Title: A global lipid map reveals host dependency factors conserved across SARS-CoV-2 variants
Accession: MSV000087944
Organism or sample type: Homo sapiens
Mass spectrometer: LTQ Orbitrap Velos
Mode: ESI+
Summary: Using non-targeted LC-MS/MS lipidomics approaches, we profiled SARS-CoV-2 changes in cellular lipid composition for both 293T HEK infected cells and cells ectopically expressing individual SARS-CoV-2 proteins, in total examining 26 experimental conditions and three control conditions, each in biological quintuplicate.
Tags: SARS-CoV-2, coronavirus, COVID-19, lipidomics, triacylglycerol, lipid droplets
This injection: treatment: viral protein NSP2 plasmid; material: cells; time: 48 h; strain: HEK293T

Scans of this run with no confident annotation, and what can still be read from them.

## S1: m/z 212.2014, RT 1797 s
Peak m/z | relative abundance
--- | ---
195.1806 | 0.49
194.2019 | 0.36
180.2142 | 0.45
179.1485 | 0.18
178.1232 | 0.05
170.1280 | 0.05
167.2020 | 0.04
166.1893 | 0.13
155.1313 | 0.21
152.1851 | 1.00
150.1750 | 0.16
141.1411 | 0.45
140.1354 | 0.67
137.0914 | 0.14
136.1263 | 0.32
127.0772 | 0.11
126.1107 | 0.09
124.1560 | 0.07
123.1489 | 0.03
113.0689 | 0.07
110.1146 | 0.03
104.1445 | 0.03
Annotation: The ion is C13H26NO+. A better scan would help confirm this. Much of the strong signal is not assigned to this ion.

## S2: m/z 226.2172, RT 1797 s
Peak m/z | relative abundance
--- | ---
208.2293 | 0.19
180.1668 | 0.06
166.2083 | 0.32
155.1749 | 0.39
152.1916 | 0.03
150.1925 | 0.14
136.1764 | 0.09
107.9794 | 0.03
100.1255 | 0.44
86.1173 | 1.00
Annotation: Best ion formula, uncertain: C14H28NO+. A better scan would help confirm this. Much of the strong signal is not assigned to this ion.

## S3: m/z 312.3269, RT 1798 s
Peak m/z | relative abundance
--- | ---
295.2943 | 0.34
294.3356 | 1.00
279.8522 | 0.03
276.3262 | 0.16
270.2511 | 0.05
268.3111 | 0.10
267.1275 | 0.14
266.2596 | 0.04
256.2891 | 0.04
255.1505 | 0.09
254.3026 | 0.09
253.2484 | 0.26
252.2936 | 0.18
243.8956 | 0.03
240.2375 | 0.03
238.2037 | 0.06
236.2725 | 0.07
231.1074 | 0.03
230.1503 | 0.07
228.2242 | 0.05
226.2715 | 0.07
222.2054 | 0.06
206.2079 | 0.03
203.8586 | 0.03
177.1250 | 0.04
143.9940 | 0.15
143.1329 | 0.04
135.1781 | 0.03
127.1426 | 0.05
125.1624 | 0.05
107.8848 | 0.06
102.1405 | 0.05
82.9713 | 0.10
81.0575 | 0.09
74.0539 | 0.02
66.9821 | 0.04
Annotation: The ion is C20H42NO+. A better scan would help confirm this. Much of the strong signal is not assigned to this ion.

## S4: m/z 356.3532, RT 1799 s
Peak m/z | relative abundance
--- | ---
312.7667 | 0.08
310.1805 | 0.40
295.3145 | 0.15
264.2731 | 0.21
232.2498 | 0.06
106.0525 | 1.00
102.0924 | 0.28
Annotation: Likely formula C22H45NO2 ([M+H]+, ion C22H46NO2+). Much of the strong signal is not assigned to this ion.

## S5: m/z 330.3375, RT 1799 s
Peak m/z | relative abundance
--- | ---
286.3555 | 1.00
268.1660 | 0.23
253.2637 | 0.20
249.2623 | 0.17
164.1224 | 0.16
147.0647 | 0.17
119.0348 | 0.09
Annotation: Best ion formula, uncertain: C20H44NO2+. Much of the strong signal is not assigned to this ion.

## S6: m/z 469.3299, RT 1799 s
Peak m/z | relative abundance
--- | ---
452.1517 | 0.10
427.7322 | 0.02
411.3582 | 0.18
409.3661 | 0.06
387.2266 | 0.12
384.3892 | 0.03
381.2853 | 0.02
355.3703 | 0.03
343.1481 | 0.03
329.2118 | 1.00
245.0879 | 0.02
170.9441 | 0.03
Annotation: Best ion formula, uncertain: C28H46NaO4+. A better scan would help confirm this.
Assigned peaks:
  m/z 329.2118 C21H29O3+

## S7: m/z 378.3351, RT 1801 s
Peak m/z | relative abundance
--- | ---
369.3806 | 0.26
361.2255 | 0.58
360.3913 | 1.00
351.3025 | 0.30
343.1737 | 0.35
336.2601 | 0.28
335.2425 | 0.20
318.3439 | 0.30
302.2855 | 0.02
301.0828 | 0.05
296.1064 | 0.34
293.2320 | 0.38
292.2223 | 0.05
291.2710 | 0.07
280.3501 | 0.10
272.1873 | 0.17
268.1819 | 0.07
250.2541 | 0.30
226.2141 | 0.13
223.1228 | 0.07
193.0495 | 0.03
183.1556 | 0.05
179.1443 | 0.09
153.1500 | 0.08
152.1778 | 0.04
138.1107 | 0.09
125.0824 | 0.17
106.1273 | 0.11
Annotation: The ion is C22H45NNaO2+. This ion alone may not settle the call. Much of the strong signal is not assigned to this ion.

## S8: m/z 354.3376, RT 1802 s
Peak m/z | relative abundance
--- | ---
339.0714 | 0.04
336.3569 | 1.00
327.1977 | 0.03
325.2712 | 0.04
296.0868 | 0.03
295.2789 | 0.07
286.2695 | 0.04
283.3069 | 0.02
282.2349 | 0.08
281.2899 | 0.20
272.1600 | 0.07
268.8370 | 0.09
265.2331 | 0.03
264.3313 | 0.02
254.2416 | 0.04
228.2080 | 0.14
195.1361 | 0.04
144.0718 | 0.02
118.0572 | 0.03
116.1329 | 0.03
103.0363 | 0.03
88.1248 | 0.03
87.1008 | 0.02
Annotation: Best ion formula, uncertain: C22H44NO2+. A better scan would help confirm this. Much of the strong signal is not assigned to this ion.

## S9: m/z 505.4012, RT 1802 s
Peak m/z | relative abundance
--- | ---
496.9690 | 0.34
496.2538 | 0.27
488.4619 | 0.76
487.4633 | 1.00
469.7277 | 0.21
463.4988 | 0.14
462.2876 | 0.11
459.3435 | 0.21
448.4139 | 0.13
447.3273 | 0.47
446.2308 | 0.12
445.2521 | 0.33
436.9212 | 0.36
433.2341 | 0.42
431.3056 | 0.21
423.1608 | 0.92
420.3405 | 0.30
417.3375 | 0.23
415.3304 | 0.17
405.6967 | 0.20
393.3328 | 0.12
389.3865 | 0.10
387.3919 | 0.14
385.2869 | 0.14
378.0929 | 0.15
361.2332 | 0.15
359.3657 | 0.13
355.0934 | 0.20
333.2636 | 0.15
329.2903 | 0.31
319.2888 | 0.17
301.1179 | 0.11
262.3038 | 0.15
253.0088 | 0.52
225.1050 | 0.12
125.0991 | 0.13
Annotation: Best ion formula, uncertain: C30H53N2O4+. A better scan would help confirm this. Much of the strong signal is not assigned to this ion.

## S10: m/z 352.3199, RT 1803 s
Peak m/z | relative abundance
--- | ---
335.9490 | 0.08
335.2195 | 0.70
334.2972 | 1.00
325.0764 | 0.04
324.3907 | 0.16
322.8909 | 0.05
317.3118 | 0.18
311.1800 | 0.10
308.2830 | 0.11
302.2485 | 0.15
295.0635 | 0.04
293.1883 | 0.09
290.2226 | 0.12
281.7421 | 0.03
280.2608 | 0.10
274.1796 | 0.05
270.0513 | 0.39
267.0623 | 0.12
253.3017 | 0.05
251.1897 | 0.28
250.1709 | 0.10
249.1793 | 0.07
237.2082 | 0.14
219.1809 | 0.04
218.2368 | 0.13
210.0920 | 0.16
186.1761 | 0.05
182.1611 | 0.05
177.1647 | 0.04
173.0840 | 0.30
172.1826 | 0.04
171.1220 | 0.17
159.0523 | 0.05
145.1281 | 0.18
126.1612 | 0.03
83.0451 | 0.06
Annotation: Best ion formula, uncertain: C20H43NNaO2+. This ion alone may not settle the call. Much of the strong signal is not assigned to this ion.

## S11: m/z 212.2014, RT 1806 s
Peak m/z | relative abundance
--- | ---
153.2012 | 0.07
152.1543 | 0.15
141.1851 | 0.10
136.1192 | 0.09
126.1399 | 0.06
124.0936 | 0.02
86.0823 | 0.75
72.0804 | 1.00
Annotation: Best ion formula, uncertain: C13H26NO+.
Assigned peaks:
  m/z 72.0804 C4H10N+

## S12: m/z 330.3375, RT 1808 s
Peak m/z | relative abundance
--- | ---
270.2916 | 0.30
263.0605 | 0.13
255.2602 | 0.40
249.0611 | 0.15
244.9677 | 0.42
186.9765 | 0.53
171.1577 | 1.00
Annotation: Likely formula C20H40O2 ([M+NH4]+, ion C20H44NO2+). Much of the strong signal is not assigned to this ion.

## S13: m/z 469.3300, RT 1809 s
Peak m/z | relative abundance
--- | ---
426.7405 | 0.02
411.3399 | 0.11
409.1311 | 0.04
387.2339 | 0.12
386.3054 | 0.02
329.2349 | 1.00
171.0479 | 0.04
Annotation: Best ion formula, uncertain: C28H46NaO4+. A better scan would help confirm this. Much of the strong signal is not assigned to this ion.

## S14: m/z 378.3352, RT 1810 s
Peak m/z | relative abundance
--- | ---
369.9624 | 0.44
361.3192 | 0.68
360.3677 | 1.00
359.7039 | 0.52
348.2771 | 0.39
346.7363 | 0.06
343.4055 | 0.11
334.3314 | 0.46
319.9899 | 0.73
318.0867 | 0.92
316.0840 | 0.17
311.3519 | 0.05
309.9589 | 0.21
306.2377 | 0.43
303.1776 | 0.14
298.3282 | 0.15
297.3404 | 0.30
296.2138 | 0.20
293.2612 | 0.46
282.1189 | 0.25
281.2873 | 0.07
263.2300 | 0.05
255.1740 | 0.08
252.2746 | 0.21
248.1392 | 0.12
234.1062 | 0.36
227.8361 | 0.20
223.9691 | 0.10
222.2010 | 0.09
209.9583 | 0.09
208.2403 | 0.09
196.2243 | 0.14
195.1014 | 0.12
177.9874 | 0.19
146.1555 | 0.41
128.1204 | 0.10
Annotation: Best ion formula, uncertain: C22H45NNaO2+. This ion alone may not settle the call. Much of the strong signal is not assigned to this ion.

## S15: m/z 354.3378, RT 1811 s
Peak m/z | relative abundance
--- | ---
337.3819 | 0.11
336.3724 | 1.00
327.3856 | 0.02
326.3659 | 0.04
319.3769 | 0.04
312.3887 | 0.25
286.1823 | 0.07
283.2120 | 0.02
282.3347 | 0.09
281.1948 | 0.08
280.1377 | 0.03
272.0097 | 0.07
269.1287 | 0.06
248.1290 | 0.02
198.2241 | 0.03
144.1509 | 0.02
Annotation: Best ion formula, uncertain: C22H44NO2+. A better scan would help confirm this. Much of the strong signal is not assigned to this ion.

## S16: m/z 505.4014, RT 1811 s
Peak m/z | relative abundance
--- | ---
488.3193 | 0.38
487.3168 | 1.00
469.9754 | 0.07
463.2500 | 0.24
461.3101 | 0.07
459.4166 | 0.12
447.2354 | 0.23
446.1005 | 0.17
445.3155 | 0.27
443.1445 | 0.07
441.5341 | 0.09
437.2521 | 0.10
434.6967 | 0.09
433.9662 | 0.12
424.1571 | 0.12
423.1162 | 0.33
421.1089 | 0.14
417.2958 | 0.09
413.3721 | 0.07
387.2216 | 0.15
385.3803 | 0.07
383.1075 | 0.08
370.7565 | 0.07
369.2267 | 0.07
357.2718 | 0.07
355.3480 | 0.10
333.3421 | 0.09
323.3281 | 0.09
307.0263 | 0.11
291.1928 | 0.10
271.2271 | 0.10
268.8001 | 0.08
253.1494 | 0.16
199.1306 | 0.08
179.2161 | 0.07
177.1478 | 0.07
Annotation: Best ion formula, uncertain: C30H53N2O4+. A better scan would help confirm this. Much of the strong signal is not assigned to this ion.
